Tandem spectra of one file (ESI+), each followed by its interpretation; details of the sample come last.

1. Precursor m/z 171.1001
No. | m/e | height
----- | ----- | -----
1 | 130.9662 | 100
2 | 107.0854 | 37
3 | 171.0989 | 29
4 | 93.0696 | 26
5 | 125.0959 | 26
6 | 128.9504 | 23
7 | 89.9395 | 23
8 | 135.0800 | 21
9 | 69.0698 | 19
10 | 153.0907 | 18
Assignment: Ion C9H15O3+, likely [M+H]+ of C9H14O3; structure open. Retention 7.0 min.

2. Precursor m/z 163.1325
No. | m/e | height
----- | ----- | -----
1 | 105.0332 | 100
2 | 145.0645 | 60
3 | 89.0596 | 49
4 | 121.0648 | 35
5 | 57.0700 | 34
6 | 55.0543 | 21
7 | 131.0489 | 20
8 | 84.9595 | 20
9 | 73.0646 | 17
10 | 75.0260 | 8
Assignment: Ion C8H19O3+, likely [M+H]+ of C8H18O3; structure open. Retention 7.0 min.

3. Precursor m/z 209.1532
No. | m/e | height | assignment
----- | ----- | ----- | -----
1 | 133.1009 | 100 | C10H13+ (C3H8O2 lost)
2 | 59.0494 | 89 | C3H7O+
3 | 84.9594 | 84 | 
4 | 119.0855 | 76 | C9H11+ (C4H10O2 lost)
5 | 151.1115 | 69 | C10H15O+ (C3H6O lost)
6 | 209.1528 | 50 | precursor
7 | 173.1323 | 47 | C13H17+ (2 H2O lost)
8 | 93.0698 | 43 | C7H9+
9 | 99.0803 | 40 | C6H11O+
10 | 149.1326 | 39 | C11H17+ (C2H4O2 lost)
Assignment: Ion C13H21O2+, likely [M+H]+ of C13H20O2; structure open. Retention 7.0 min.
Structure candidates for C13H20O2 [M+H]+, most likely first: CC(=O)C=CC12OC1(C)CCCC2(C)C: 0.16; hydroxy-beta-ionone, CC(=O)C=CC1=C(C)CC(O)CC1(C)C: 0.06; CC12CCC3(O1)C(C)(C)CC=CC3(C)O2: 0.03; other: 0.75

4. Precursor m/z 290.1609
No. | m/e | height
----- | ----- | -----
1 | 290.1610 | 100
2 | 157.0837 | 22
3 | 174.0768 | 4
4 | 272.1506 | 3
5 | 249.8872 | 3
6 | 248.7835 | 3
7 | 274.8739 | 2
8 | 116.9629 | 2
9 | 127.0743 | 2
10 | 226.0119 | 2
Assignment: Precursor loses H2O to 272.1506. Retention 7.1 min.

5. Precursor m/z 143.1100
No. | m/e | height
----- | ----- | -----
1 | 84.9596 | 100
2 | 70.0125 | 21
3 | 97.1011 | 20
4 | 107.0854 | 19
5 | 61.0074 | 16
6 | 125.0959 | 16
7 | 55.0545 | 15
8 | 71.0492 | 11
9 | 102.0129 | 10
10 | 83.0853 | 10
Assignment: Not annotated. Retention 7.1 min.

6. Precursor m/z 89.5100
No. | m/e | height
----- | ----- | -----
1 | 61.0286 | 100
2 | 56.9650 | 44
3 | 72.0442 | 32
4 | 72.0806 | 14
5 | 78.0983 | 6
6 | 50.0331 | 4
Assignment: No confident match or formula. Retention 7.2 min.

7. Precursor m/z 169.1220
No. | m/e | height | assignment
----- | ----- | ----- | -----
1 | 141.0543 | 100 | 
2 | 128.9506 | 99 | 
3 | 107.0854 | 69 | C8H11+ (C2H6O2 lost)
4 | 93.0697 | 67 | C7H9+ (C3H8O2 lost)
5 | 123.1166 | 65 | C9H15+ (CH2O2 lost)
6 | 133.1008 | 55 | C10H13+ (2 H2O lost)
7 | 109.0283 | 49 | 
8 | 81.0697 | 44 | C6H9+ (C4H8O2 lost)
9 | 109.1010 | 42 | C8H13+ (C2H4O2 lost)
10 | 96.9607 | 36 | 
Assignment: Ion C10H17O2+, likely [M+H]+ of C10H16O2; structure open. Retention 7.2 min.

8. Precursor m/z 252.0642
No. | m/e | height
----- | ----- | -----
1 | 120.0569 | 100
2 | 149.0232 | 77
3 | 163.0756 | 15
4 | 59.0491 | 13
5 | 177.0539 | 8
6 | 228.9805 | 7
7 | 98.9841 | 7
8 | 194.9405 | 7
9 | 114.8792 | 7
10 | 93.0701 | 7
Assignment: Tentative formulas, best first: C15H10NO3+, score 0.26. Small ions: 93.0701 C7H9+, 59.0491 C3H7O+. Retention 7.2 min.

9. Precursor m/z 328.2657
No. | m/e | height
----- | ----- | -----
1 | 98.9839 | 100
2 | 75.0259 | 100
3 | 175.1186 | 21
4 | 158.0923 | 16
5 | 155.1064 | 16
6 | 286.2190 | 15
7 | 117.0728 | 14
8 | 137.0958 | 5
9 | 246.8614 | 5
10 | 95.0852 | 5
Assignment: Precursor loses C3H6 to 286.2190. Retention 7.3 min.

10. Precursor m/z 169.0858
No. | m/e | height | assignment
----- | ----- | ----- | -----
1 | 128.9505 | 100 | 
2 | 93.0698 | 60 | C7H9+ (C2H4O3 lost)
3 | 141.0544 | 59 | C7H9O3+ (C2H4 lost)
4 | 123.0802 | 57 | C8H11O+ (CH2O2 lost)
5 | 123.1167 | 56 | 
6 | 107.0853 | 53 | C8H11+ (CH2O3 lost)
7 | 133.1010 | 46 | 
8 | 109.1011 | 46 | 
9 | 96.9608 | 40 | 
10 | 81.0697 | 39 | C6H9+ (C3H4O3 lost)
Assignment: Ion C9H13O3+, likely [M+H]+ of C9H12O3; structure open. Retention 7.3 min.

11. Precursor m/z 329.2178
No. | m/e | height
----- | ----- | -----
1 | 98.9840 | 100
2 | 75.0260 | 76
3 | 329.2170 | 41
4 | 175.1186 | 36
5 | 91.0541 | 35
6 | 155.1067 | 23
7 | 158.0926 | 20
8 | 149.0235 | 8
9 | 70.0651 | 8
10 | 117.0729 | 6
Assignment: Small ions: 91.0541 C7H7+, 70.0651 C4H8N+. Retention 7.3 min.

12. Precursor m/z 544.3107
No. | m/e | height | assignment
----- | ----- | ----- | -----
1 | 382.2581 | 100 | C21H36NO5+
2 | 364.2458 | 75 | 
3 | 328.2263 | 28 | 
4 | 310.2153 | 21 | 
5 | 116.0702 | 21 | C5H10NO2+
6 | 346.2356 | 20 | C21H32NO3+
7 | 267.1571 | 19 | 
8 | 304.2276 | 18 | C19H30NO2+
9 | 151.0387 | 10 | C8H7O3+
10 | 286.2151 | 10 | C19H28NO+
Assignment: Ion C27H46NO10+, likely [M+H]+ of C27H45NO10; structure open. Retention 7.3 min.

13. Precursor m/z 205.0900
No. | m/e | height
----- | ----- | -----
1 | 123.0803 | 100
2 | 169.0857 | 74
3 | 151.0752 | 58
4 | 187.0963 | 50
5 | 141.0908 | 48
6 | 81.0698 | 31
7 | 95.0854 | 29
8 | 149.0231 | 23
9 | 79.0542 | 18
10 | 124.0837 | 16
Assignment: Tentative formulas, best first: C9H17O3S+, score 0.16. Small ions: 141.0908 C8H13O2+, 95.0854 C7H11+, 81.0698 C6H9+. Retention 7.4 min.

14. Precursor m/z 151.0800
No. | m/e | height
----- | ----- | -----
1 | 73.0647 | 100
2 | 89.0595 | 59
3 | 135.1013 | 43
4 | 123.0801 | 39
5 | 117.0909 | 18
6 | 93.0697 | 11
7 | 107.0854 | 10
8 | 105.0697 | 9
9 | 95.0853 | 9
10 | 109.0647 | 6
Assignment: Small ions: 117.0909 C6H13O2+, 89.0595 C4H9O2+, 73.0647 C4H9O+. Retention 7.4 min.

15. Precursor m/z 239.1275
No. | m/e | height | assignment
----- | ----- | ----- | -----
1 | 105.0333 | 100 | C7H5O+
2 | 163.0748 | 68 | C10H11O2+ (C3H8O2 lost)
3 | 123.0802 | 31 | C8H11O+
4 | 59.0493 | 29 | C3H7O+
5 | 222.0759 | 22 | 
6 | 161.0965 | 15 | C11H13O+ (C2H6O3 lost)
7 | 91.0539 | 7 | C7H7+
8 | 239.1268 | 7 | precursor
9 | 149.0600 | 6 | C9H9O2+ (C4H10O2 lost)
10 | 221.1171 | 6 | C13H17O3+ (H2O lost)
Assignment: Ion C13H19O4+, likely [M+H]+ of C13H18O4; structure open. Class: Benzene and substituted derivatives. Retention 7.4 min.
Structure candidates for C13H18O4 [M+H]+, most likely first: 1-(2-hydroxypropoxy)propan-2-yl benzoate, CC(O)COCC(C)OC(=O)c1ccccc1: 0.13; 2-(2-hydroxypropoxy)propyl benzoate, CC(O)COC(C)COC(=O)c1ccccc1: 0.04; 1-(1-hydroxypropan-2-yloxy)propan-2-yl benzoate, CC(CO)OCC(C)OC(=O)c1ccccc1: 0.03; other: 0.80

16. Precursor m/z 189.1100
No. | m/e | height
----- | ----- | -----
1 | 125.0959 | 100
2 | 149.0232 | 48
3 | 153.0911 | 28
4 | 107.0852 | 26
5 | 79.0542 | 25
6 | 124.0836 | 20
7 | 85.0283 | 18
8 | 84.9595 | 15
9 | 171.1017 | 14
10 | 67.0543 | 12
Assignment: Small ions: 125.0959 C8H13O+, 85.0283 C4H5O2+. Retention 7.5 min.

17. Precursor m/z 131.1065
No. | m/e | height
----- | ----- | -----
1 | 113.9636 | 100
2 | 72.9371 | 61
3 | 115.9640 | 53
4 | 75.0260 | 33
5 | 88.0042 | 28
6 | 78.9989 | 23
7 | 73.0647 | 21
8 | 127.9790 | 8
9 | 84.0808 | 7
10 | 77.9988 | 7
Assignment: Ion C7H15O2+, likely [M+H]+ of C7H14O2; structure open. Some main peaks are unassigned, so the spectrum may be mixed. Retention 7.5 min.

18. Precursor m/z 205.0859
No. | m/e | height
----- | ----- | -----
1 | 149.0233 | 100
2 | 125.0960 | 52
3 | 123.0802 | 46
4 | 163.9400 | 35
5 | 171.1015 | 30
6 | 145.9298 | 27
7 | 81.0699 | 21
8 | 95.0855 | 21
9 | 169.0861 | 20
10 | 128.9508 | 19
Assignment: Best ion formula, uncertain: C12H13O3+. Retention 7.6 min.

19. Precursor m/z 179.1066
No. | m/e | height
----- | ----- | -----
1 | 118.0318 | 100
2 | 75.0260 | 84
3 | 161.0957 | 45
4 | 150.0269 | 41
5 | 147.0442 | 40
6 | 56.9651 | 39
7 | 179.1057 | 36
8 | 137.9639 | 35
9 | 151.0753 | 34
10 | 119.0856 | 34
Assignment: Ion C11H15O2+, likely [M+H]+ of C11H14O2; structure open. Retention 7.6 min.

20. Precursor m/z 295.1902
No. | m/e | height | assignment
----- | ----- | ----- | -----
1 | 157.0496 | 100 | C7H9O4+
2 | 115.0389 | 42 | C5H7O3+
3 | 95.0854 | 41 | C7H11+
4 | 149.0232 | 28 | C8H5O3+
5 | 141.0909 | 27 | C8H13O2+
6 | 158.0531 | 19 | 
7 | 209.1169 | 16 | C12H17O3+ (C5H10O lost)
8 | 129.0188 | 16 | C5H5O4+
9 | 123.0805 | 7 | C8H11O+
10 | 69.0335 | 6 | C4H5O+
Assignment: Best ion formula, uncertain: C17H27O4+. Retention 7.6 min.

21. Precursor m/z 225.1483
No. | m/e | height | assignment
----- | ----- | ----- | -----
1 | 99.0439 | 100 | C5H7O2+
2 | 73.0647 | 59 | C4H9O+
3 | 207.1376 | 47 | C13H19O2+ (H2O lost)
4 | 150.0266 | 36 | 
5 | 189.1271 | 36 | C13H17O+ (2 H2O lost)
6 | 149.0961 | 34 | C10H13O+ (C3H8O2 lost)
7 | 99.9691 | 31 | 
8 | 107.0853 | 28 | C8H11+
9 | 113.9635 | 26 | 
10 | 135.0801 | 23 | C9H11O+ (C4H10O2 lost)
Assignment: Ion C13H21O3+, likely [M+H]+ of C13H20O3; structure open. Retention 7.6 min.

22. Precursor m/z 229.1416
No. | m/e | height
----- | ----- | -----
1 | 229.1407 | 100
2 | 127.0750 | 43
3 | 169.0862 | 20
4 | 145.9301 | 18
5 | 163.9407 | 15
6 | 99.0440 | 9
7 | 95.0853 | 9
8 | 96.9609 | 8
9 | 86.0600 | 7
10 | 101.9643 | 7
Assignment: Small ions: 169.0862 C9H13O3+, 99.0440 C5H7O2+, 95.0853 C7H11+. Retention 7.6 min.

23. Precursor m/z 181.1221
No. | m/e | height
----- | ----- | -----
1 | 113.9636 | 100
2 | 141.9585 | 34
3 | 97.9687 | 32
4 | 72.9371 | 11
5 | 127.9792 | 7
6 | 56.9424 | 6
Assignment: Best ion formula, uncertain: C11H17O2+. This spectrum alone may not be enough to confirm it. Some main peaks are unassigned, so the spectrum may be mixed. Retention 7.6 min.

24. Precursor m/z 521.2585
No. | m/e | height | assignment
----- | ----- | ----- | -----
1 | 191.1425 | 100 | C13H19O+
2 | 89.0595 | 55 | C4H9O2+
3 | 133.0858 | 25 | C6H13O3+
4 | 107.0856 | 22 | C8H11+
5 | 133.1012 | 12 | C10H13+
6 | 121.1010 | 9 | C9H13+
7 | 136.9322 | 7 | 
8 | 97.0280 | 7 | C5H5O2+
9 | 518.4371 | 6 | 
10 | 271.0924 | 6 | 
Assignment: Best ion formula, uncertain: C24H41O12+. Retention 7.7 min.
Structure candidates for C24H40O12 [M+H]+, most likely first: CC1=CC(=O)CC(C)(C)C1(O)CCC(C)OC1OC(COC2OC(CO)C(O)C2O)C(O)C(O)C1O: 0.20; CC(C=CC1(O)C(C)CC(=O)CC1(C)C)OC1OC(CO)C(O)C(O)C1OC1OCC(O)(CO)C1O: 0.12; 3b,6a-Dihydroxy-alpha-ionol 9-[apiosyl-(1->6)-glucoside], CC1=CC(O)CC(C)(C)C1(O)C=CC(C)OC1OC(COC2OCC(O)(CO)C2O)C(O)C(O)C1O: 0.11; other: 0.57

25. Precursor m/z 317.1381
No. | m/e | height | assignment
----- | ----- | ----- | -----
1 | 177.0544 | 100 | C10H9O3+
2 | 137.0594 | 20 | C8H9O2+
3 | 151.0750 | 19 | C9H11O2+
4 | 149.0598 | 18 | C9H9O2+
5 | 209.0810 | 16 | C11H13O4+
6 | 175.0750 | 4 | C11H11O2+
7 | 271.0987 | 4 | 
8 | 95.0853 | 4 | 
9 | 159.0443 | 4 | 
10 | 167.0711 | 3 | 
Assignment: Ion C18H21O5+, likely [M+H]+ of C18H20O5; structure open. Retention 7.7 min.

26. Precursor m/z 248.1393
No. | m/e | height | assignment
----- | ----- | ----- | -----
1 | 248.1392 | 100 | precursor
2 | 161.0959 | 31 | C11H13O+ (C2H5N3O lost)
3 | 150.0662 | 15 | C7H8N3O+ (C6H10O lost)
4 | 118.0776 | 8 | C9H10+•
5 | 83.0854 | 7 | C6H11+
6 | 213.1118 | 6 | 
7 | 114.0913 | 5 | C6H12NO+
8 | 157.0860 | 5 | 
9 | 111.0805 | 4 | C7H11O+
10 | 160.1242 | 3 | 
Assignment: Best ion formula, uncertain: C13H18N3O2+. Retention 7.8 min.

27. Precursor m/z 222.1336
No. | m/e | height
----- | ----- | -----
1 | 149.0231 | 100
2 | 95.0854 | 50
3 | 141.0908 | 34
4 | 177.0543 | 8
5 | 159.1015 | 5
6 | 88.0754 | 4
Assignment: Small ions: 159.1015 C8H15O3+. Retention 7.8 min.

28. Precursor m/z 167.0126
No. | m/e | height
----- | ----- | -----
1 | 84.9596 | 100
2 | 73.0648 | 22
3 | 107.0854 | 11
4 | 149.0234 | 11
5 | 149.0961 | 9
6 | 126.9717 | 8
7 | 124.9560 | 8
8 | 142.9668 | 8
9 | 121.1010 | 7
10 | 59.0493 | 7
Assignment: Small ions: 59.0493 C3H7O+. Retention 7.8 min.

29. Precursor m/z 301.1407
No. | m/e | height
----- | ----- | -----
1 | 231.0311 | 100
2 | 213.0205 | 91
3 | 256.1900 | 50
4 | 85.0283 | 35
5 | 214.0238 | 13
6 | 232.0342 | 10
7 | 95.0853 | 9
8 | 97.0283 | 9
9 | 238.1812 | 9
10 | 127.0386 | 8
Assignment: Small ions: 97.0283 C5H5O2+, 95.0853 C7H11+, 85.0283 C4H5O2+. Retention 7.8 min.

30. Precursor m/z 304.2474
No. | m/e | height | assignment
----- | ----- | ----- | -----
1 | 111.1165 | 100 | C8H15+
2 | 69.0698 | 89 | C5H9+
3 | 286.2180 | 37 | 
4 | 220.0057 | 27 | 
5 | 75.0259 | 11 | 
6 | 137.0599 | 10 | C8H9O2+
7 | 235.8706 | 10 | 
8 | 263.9948 | 9 | 
9 | 196.9902 | 8 | 
10 | 196.9536 | 7 | 
Assignment: Tentatively 2,2,4-Trimethyl-1,3-pentadienol diisobutyrate, CC(C)C(=O)OCC(C)(C)C(OC(=O)C(C)C)C(C)C (C16H30O4, [M+NH4]+). Retention 7.8 min.
Structure candidates for C16H30O4 [M+NH4]+, most likely first: 2,2,4-Trimethyl-1,3-pentadienol diisobutyrate, CC(C)C(=O)OCC(C)(C)C(OC(=O)C(C)C)C(C)C: 0.51; other: 0.49

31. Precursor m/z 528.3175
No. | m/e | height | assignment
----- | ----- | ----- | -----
1 | 366.2628 | 100 | C21H36NO4+
2 | 348.2521 | 27 | C21H34NO3+
3 | 85.0282 | 15 | C4H5O2+
4 | 330.2413 | 14 | C21H32NO2+
5 | 367.2664 | 13 | 
6 | 312.2313 | 6 | 
7 | 151.0752 | 4 | C9H11O2+
8 | 244.1890 | 4 | 
9 | 76.0973 | 3 | 
Assignment: Ion C27H46NO9+, likely [M+H]+ of C27H45NO9; structure open. Retention 7.8 min.

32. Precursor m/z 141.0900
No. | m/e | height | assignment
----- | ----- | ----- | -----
1 | 95.0854 | 100 | C7H11+ (CH2O2 lost)
2 | 67.0543 | 28 | C5H7+ (C3H6O2 lost)
3 | 97.0647 | 25 | C6H9O+ (C2H4O lost)
4 | 113.9637 | 25 | 
5 | 81.0699 | 18 | C6H9+ (C2H4O2 lost)
6 | 123.0807 | 14 | C8H11O+ (H2O lost)
7 | 141.0909 | 11 | precursor
8 | 126.9721 | 10 | 
9 | 60.0444 | 10 | 
10 | 100.9567 | 9 | 
Assignment: Ion C8H13O2+, likely [M+H]+ of C8H12O2; structure open. Retention 7.9 min.

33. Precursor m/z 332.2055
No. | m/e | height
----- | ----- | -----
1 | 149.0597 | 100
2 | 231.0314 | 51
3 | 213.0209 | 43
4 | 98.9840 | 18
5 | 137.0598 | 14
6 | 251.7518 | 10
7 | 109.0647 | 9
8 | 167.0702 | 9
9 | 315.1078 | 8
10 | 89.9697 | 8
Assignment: Small ions: 109.0647 C7H9O+. Retention 8.0 min.

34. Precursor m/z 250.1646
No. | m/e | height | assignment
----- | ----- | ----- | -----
1 | 95.0853 | 100 | C7H11+
2 | 215.1275 | 42 | C11H19O4+ (H2O + NH3 lost)
3 | 161.0958 | 28 | C11H13O+ (H11NO4 lost)
4 | 141.0908 | 18 | C8H13O2+
5 | 118.0776 | 8 | 
6 | 103.0388 | 7 | C4H7O3+
7 | 209.0444 | 6 | 
8 | 162.0994 | 5 | 
9 | 123.0802 | 5 | C8H11O+
10 | 120.0569 | 5 | 
Assignment: Tentatively the lipid MG 8:1;O (C11H20O5, [M+NH4]+). Retention 8.0 min.

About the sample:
The study covers: Bacteria, Fungi
Instrument: Q Exactive Plus
Extract: 50% methanol soak
Method: reverse phase LC-MS/MS, Q Exactive Plus
Material: wood shavings extract
Data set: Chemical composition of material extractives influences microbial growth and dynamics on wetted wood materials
